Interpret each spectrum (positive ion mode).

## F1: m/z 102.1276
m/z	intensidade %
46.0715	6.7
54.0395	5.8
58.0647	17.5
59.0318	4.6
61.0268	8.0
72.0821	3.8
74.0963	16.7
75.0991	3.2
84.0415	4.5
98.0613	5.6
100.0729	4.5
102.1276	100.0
Precursor loses C2H4 to 74.0963. Ion C6H16N+, likely [M+H]+ of C6H15N; structure open. RT = 1497 s

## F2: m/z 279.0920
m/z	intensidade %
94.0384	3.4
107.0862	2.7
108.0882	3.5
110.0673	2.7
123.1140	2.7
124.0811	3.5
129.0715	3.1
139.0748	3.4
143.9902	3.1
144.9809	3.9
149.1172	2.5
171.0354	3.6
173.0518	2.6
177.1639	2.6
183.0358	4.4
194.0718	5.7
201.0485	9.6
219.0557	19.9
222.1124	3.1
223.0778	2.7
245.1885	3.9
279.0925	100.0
Tentative composition C18H16OP+. RT = 1499 s

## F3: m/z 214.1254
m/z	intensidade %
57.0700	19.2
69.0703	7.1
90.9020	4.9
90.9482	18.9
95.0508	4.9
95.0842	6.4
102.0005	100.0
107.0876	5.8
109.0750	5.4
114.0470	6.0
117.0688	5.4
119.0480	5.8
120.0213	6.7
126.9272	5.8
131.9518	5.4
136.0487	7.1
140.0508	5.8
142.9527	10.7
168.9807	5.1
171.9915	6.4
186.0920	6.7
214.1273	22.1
Tentatively Octhilinone, CCCCCCCCn1sccc1=O (C11H19NOS, [M+H]+). Confidence 0.62. RT = 1527 s.
Possible structures for C11H19NOS [M+H]+ (probability): Octhilinone, CCCCCCCCn1sccc1=O: 62%; not listed: 38%

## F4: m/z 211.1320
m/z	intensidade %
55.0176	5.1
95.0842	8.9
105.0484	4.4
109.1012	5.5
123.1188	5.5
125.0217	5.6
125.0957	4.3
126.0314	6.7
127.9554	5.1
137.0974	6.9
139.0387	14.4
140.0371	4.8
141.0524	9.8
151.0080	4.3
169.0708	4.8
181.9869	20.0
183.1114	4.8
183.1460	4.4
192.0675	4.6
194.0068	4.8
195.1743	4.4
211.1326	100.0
Tentative composition C12H19O3+. RT = 1534 s

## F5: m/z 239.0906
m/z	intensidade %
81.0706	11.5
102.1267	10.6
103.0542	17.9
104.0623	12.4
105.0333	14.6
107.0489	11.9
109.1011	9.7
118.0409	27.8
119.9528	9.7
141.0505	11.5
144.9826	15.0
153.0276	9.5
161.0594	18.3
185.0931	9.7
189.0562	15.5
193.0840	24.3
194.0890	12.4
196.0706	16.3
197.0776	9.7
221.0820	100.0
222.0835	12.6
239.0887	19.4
Precursor loses H2O to 221.0820, C5H8O4 to 107.0489. Composition C12H15O5+; not identified further. RT = 1543 s

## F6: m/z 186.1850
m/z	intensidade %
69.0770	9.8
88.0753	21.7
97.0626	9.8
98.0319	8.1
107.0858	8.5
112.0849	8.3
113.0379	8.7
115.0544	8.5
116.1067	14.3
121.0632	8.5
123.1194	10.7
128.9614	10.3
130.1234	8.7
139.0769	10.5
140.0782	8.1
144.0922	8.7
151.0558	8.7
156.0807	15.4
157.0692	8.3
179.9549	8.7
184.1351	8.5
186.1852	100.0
Precursor loses C4H8 to 130.1234. Fragments with one fitting formula: 116.1067 C6H14NO+, 88.0753 C4H10NO+. No formula scored well. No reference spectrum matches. RT = 1548 s

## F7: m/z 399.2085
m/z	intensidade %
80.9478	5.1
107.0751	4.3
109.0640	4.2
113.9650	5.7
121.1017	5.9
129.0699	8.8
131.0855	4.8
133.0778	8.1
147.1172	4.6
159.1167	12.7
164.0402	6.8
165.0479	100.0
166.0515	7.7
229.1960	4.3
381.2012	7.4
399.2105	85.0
Tentative composition C23H31N2O2S+. Confidence 0.66. RT = 1553 s.
Possible structures for C23H32N2O3S [M+H-H2O]+ (probability): Zanoterone, C#CC1(O)CCC2C3CCC4Cc5nn(S(C)(=O)=O)cc5CC4(C)C3CCC21C: 19%; not listed: 81%

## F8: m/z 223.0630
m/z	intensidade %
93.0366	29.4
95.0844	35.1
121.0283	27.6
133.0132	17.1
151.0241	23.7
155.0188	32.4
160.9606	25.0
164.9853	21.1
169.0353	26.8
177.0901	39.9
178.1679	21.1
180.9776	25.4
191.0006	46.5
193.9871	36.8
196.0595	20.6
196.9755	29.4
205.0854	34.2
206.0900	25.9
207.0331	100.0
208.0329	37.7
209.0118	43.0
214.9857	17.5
No formula scored well. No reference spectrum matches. RT = 1561 s

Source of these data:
Organism: Stereospermum acuminatissimum
Study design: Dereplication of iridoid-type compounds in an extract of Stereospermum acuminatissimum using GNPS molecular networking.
Data set: extraction of irridoids from stereospermum genus.
Keywords: iridoids
